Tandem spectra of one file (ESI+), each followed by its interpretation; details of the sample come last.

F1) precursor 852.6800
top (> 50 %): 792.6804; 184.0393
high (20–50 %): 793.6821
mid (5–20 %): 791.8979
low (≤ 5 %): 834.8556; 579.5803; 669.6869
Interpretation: Tentative composition C50H95NO7P+. This scan alone may not settle the call. Confidence 0.72. Elutes at 24.1 min.
Fragment ions: 184.0393: C11H6NO2+

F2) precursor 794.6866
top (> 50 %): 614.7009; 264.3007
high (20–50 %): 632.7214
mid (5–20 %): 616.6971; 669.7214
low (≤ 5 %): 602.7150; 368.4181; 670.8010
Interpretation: Ion formula C48H92NO7+; adduct and structure open. This scan alone may not settle the call. Much of the strong signal is not assigned to this ion. Elutes at 24.6 min.

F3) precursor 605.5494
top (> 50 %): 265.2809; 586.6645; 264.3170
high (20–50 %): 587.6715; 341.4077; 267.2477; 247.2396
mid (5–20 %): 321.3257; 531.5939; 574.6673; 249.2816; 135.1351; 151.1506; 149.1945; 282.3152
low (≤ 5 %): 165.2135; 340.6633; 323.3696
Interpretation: Tentative composition C39H73O4+. Much of the strong signal is not assigned to this ion. Elutes at 24.3 min.

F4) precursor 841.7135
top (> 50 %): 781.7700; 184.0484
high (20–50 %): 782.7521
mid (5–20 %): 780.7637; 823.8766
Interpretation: Ion formula C49H98N2O6P+; adduct and structure open. This scan alone may not settle the call. Much of the strong signal is not assigned to this ion. Elutes at 24.3 min.

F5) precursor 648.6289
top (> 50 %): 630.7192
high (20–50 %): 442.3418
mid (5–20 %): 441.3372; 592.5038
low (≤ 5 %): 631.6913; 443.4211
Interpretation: Tentative composition C42H82NO3+. This ion alone may not settle the call. Much of the strong signal is not assigned to this ion. Elutes at 24.6 min.

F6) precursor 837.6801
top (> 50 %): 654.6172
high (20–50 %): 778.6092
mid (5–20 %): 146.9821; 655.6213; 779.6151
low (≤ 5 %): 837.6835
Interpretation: Probably SM 42:1;O2, C47H95N2O6P, as [M+Na]+. Confidence 0.82. Elutes at 24.2 min.
Fragment ions: 837.6835: precursor; 778.6092: C44H86NNaO6P+; 146.9821: C2H5NaO4P+

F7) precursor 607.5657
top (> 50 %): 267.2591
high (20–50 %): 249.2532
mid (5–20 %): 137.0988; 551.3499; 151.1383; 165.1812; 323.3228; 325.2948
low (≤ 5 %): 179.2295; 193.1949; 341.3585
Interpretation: Ion formula C39H75O4+; adduct and structure open. This scan alone may not settle the call. Elutes at 25.0 min.

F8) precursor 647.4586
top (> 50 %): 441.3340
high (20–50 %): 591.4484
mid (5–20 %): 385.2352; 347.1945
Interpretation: Tentative composition C42H64O3P+. This scan alone may not settle the call. Elutes at 24.7 min.

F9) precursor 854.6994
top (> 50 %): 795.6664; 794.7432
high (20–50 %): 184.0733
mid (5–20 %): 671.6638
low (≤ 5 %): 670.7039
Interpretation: Probably PC O-42:3, C50H96NO7P, as [M+H]+. This scan alone may not settle the call. Confidence 0.75. Elutes at 24.1 min.
Fragment ions: 795.6664: C48H92O6P+; 184.0733: C5H15NO4P+

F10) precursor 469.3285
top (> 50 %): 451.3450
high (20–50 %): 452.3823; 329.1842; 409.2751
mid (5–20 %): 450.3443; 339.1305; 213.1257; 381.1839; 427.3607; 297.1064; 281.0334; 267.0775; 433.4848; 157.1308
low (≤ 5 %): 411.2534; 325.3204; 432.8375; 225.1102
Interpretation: Tentative composition C28H46NaO4+. This ion alone may not settle the call. Elutes at 24.9 min.

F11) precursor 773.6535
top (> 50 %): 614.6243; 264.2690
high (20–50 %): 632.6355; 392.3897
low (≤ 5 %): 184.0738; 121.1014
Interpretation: Probably PE-Cer 42:1;O2, C44H89N2O6P, as [M+H]+. Confidence 0.73. Elutes at 24.3 min.
Fragment ions: 632.6355: C42H82NO2+; 614.6243: C42H80NO+; 392.3897: C26H50NO+; 264.2690: C18H34N+; 184.0738: C5H15NO4P+

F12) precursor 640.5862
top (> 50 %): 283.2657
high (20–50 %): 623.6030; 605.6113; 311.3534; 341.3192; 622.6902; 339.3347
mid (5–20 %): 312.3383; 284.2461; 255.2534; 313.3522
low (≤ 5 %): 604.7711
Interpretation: Tentative composition C39H78NO5+. Elutes at 24.3 min.

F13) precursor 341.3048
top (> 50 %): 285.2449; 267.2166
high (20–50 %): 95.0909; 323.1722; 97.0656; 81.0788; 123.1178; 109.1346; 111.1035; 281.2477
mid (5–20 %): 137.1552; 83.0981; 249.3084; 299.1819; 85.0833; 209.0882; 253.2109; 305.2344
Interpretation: Tentative composition C21H41O3+. Much of the strong signal is not assigned to this ion. Elutes at 25.1 min.

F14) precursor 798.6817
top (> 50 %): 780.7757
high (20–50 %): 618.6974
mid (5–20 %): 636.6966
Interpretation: Ion formula C47H92NO8+; adduct and structure open. This scan alone may not settle the call. Much of the strong signal is not assigned to this ion. Elutes at 24.0 min.

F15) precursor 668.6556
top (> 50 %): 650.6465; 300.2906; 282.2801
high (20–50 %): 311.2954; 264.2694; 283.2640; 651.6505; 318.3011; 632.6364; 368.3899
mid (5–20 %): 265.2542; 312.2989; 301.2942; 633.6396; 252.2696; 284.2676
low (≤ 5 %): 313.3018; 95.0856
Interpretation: Probably Cer 42:0;O3, C42H85NO4, as [M+H]+. Confidence 0.75. Elutes at 24.8 min.
Fragment ions: 650.6465: C42H84NO3+; 632.6364: C42H82NO2+; 368.3899: C24H50NO+; 318.3011: C18H40NO3+; 311.2954: C20H39O2+; 300.2906: C18H38NO2+; 283.2640: C18H35O2+; 282.2801: C18H36NO+; 264.2694: C18H34N+; 252.2696: C17H34N+

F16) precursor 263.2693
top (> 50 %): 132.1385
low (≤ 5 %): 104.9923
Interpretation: Tentative composition C14H35N2O2+. Confidence 0.74. Elutes at 24.8 min.
Fragment ions: 132.1385: C7H18NO+

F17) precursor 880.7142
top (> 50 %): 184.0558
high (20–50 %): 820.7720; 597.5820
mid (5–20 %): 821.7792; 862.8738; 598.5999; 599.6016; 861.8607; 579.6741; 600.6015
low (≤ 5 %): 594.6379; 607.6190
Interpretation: Tentative composition C52H99NO7P+. This scan alone may not settle the call. Much of the strong signal is not assigned to this ion. Elutes at 24.8 min.

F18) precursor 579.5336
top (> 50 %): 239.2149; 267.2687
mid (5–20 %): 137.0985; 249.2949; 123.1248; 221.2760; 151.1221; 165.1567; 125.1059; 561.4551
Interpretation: Ion formula C37H71O4+; adduct and structure open. This scan alone may not settle the call. Elutes at 24.2 min.

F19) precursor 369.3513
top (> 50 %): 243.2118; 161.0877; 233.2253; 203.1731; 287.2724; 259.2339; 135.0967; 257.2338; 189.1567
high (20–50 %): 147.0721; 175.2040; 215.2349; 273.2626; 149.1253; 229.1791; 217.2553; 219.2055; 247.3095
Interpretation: Tentative composition C27H45+. Much of the strong signal is not assigned to this ion. Elutes at 24.0 min.

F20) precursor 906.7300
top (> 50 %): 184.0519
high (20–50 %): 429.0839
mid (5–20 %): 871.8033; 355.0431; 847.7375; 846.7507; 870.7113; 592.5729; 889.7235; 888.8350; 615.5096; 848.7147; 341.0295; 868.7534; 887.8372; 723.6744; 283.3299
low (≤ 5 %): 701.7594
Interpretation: Probably PC O-46:5, C54H100NO7P, as [M+H]+. This scan alone may not settle the call. Confidence 0.71. Elutes at 24.5 min.
Fragment ions: 870.7113: C54H97NO5P+; 615.5096: C36H72O5P+

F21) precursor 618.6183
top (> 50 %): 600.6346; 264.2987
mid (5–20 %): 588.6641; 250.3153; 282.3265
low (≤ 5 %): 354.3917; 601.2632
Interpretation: Likely inorganic or metal-containing ion. Confidence 0.80. Elutes at 24.9 min.

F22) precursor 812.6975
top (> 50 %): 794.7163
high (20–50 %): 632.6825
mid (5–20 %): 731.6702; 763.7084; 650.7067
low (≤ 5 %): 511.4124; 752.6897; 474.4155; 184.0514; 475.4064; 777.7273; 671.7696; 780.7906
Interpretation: Tentative composition C48H94NO8+. This scan alone may not settle the call. Much of the strong signal is not assigned to this ion. Elutes at 24.6 min.

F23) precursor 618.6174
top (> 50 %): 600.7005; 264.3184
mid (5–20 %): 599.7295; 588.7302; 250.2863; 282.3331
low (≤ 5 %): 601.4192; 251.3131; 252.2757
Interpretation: Ion formula C41H80NO2+; adduct and structure open. This scan alone may not settle the call. Much of the strong signal is not assigned to this ion. Elutes at 24.1 min.

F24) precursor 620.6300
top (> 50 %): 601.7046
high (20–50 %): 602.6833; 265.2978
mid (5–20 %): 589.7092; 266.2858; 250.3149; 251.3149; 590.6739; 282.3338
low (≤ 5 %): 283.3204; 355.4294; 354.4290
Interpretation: Likely inorganic or metal-containing ion. This scan alone may not settle the call. Confidence 0.78. Elutes at 25.0 min.

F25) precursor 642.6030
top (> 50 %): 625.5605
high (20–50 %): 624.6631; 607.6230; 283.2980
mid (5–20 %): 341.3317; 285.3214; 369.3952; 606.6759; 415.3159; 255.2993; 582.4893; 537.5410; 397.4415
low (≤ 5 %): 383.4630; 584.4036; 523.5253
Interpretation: Tentative composition C39H80NO5+. Elutes at 25.1 min.

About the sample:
Source: Homo sapiens
Instrument: LTQ Velos ETD
Sample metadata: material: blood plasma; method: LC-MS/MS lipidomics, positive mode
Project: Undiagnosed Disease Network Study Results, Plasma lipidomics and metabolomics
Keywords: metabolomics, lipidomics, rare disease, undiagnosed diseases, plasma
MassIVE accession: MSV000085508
